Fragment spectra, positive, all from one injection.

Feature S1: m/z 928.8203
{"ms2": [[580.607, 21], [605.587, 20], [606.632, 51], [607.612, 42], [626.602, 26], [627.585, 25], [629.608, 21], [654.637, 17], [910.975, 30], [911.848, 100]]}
Ion formula probably C59H108NO6+. The selected precursor is its M+2 isotope peak. Eluted at 71.3 min.

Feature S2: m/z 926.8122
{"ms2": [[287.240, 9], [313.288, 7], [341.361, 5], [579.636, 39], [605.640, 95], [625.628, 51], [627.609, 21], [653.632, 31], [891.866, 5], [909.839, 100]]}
Ion formula probably C59H108NO6+. Eluted at 71.3 min.

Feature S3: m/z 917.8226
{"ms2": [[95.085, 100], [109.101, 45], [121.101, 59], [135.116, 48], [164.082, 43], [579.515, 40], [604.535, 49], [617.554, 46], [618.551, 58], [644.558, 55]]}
Ion formula probably C57H109N2O6+. A better scan would help confirm this. Eluted at 71.2 min.

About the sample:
Species: Homo sapiens
Mass spectrometer: LTQ Orbitrap Velos
Study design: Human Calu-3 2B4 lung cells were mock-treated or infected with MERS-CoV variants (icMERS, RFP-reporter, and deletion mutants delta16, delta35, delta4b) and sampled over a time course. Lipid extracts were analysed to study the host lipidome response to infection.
Run details: material: Calu-3 2B4 cells; time: 3 hours; method: lipidomics, positive mode; treatment: MERS-CoV delta4b mutant infection
Project: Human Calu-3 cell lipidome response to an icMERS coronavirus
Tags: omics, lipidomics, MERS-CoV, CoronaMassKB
